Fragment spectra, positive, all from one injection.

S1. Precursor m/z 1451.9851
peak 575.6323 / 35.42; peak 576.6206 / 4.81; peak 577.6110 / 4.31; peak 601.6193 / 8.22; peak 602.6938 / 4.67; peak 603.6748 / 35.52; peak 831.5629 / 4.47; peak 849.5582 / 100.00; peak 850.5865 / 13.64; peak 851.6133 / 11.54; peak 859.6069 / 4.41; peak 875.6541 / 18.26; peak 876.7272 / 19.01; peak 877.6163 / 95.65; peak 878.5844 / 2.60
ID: Best ion formula, uncertain: C79H146NaO17P2+. This scan alone may not settle the call. Some main peaks are unassigned, so the spectrum may be mixed. Retention time: 66.7 min.

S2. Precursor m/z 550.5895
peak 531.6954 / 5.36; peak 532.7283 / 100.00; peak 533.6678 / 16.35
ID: Composition C37H76NO+; not identified further. This scan alone may not settle the call. Retention time: 66.3 min.

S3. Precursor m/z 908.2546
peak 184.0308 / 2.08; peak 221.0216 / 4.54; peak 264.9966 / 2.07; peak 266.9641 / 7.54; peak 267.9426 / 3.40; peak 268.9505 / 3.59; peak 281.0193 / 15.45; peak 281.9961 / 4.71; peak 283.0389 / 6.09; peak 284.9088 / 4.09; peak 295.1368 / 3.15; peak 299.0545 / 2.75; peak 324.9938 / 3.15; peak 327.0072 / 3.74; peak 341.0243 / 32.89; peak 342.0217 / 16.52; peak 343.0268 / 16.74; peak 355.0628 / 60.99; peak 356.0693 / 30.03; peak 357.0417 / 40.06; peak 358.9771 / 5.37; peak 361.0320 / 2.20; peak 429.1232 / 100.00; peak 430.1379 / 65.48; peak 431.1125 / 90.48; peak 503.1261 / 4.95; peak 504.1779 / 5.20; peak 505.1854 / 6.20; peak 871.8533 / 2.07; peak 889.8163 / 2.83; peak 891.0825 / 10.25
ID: Likely siloxane background ion. This scan alone may not settle the call. Retention time: 66.4 min.

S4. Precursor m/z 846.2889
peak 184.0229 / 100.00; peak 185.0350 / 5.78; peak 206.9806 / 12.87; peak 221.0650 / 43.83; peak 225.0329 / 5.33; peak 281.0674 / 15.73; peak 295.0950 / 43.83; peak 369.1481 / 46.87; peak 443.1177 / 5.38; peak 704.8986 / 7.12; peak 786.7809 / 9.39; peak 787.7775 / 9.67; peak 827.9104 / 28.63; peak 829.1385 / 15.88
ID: Likely siloxane background ion. This scan alone may not settle the call. Retention time: 66.6 min.

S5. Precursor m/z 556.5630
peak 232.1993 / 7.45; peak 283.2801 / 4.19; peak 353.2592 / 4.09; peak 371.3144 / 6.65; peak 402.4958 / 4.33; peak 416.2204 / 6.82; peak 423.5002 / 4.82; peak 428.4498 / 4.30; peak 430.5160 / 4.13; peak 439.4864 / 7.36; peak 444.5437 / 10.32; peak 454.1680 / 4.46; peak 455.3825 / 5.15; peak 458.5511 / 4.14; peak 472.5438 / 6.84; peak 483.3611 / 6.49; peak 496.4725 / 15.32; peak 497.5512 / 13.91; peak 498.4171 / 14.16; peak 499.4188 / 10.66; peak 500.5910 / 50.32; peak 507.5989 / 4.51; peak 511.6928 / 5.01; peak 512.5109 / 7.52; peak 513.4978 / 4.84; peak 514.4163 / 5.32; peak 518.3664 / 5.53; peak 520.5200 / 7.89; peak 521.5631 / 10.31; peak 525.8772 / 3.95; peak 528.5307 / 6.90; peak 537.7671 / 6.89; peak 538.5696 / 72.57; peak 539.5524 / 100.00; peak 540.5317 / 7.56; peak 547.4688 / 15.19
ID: Best ion formula, uncertain: C35H74NO3+. Retention time: 66.8 min.

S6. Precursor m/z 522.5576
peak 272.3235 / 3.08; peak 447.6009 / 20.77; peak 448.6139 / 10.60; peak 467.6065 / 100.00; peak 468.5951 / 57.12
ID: Likely inorganic or metal-containing ion. This scan alone may not settle the call. Retention time: 66.7 min.

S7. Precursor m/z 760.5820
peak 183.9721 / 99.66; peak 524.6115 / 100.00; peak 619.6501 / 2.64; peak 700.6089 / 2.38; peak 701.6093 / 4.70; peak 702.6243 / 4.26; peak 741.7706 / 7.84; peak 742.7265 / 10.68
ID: Best ion formula, uncertain: C42H83NO8P+. This scan alone may not settle the call. Retention time: 66.5 min.

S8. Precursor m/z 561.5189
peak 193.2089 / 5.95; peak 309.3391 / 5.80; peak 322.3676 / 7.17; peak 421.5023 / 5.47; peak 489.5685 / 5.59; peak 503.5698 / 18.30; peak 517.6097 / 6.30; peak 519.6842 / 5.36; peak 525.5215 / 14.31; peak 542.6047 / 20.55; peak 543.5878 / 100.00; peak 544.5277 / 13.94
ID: Likely inorganic or metal-containing ion. Retention time: 66.8 min.

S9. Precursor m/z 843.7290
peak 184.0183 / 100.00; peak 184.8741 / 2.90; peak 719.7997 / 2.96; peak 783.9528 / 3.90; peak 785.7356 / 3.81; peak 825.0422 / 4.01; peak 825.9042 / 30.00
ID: Best ion formula, uncertain: C49H100N2O6P+. This scan alone may not settle the call. Retention time: 66.3 min.

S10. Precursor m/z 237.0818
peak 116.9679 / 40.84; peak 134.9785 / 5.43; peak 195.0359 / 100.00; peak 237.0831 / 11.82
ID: Reads as calcium adduct ion (CaC8H21O3S+). Retention time: 66.2 min.

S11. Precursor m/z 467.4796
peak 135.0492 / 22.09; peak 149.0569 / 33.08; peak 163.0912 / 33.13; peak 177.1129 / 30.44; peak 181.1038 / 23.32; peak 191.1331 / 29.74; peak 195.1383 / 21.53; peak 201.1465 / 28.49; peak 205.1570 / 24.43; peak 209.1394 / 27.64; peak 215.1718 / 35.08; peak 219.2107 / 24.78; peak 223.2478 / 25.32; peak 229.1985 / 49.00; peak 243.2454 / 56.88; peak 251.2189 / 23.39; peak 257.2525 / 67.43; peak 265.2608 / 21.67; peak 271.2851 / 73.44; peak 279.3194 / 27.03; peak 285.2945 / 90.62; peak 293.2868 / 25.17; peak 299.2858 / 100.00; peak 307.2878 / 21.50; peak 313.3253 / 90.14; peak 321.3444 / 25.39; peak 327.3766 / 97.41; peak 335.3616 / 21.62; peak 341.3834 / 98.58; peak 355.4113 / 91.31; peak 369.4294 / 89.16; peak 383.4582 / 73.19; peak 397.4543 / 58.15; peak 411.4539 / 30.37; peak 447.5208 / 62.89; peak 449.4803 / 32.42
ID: Best ion formula, uncertain: C31H63O2+. This scan alone may not settle the call. Some main peaks are unassigned, so the spectrum may be mixed. Retention time: 66.8 min.

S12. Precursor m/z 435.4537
peak 95.0217 / 6.70; peak 97.0377 / 15.44; peak 109.0271 / 6.85; peak 111.0036 / 17.38; peak 122.9859 / 8.37; peak 125.0829 / 12.48; peak 136.9956 / 10.22; peak 139.0126 / 6.37; peak 151.0572 / 7.64; peak 153.0396 / 5.93; peak 165.0241 / 4.13; peak 167.0825 / 4.75; peak 179.0667 / 4.79; peak 181.0723 / 3.68; peak 193.0936 / 2.26; peak 195.1542 / 2.58; peak 209.1152 / 2.32; peak 249.1514 / 2.01; peak 263.2536 / 2.78; peak 277.2639 / 3.73; peak 281.0942 / 2.28; peak 291.3172 / 3.16; peak 305.2682 / 2.92; peak 319.3637 / 4.53; peak 321.4012 / 2.64; peak 322.9715 / 4.54; peak 324.7727 / 2.87; peak 335.3209 / 2.42; peak 351.3729 / 11.39; peak 361.3608 / 4.03; peak 375.2910 / 4.06; peak 377.2791 / 2.26; peak 416.4187 / 16.50; peak 417.4467 / 100.00 C30H57+ (loss of H2O); peak 418.3841 / 4.71
ID: Best ion formula, uncertain: C30H59O+. Retention time: 65.9 min.
Possible structures for C30H58O [M+H]+ (probability): 8% triaconta-21,24-dien-11-ol, CCCCCC=CCC=CCCCCCCCCCC(O)CCCCCCCCCC; 8% triaconta-21,24-dien-13-ol, CCCCCC=CCC=CCCCCCCCC(O)CCCCCCCCCCCC; 84% other

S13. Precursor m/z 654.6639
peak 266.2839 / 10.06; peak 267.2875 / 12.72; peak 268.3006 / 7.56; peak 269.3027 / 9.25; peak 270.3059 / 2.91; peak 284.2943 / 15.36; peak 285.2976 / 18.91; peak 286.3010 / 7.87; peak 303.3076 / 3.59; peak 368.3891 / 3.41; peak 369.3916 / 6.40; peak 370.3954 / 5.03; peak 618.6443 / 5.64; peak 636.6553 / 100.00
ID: Best ion formula, uncertain: C42H86NO3+. What was isolated is the M+2 isotope of that ion. Retention time: 66.2 min.

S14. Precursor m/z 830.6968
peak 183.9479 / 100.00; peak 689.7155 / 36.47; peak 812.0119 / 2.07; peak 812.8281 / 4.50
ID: Best ion formula, uncertain: C48H97NO7P+. This scan alone may not settle the call. Some main peaks are unassigned, so the spectrum may be mixed. Retention time: 66.8 min.

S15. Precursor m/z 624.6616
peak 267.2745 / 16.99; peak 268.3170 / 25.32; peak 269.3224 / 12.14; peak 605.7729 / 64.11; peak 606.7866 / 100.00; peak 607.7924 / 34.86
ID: Likely inorganic or metal-containing ion. Retention time: 66.2 min.

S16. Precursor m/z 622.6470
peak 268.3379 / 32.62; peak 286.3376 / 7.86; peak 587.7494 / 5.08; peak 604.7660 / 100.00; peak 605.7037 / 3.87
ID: Composition C41H84NO2+; not identified further. This scan alone may not settle the call. Some main peaks are unassigned, so the spectrum may be mixed. Retention time: 66.3 min.

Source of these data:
Species: Homo sapiens
MS platform: LTQ Orbitrap Velos
Method: lipidomics, positive mode
Treatment: icMERS-CoV infection
Material: Calu-3 2B4 cells
Time: 18 hours
Study: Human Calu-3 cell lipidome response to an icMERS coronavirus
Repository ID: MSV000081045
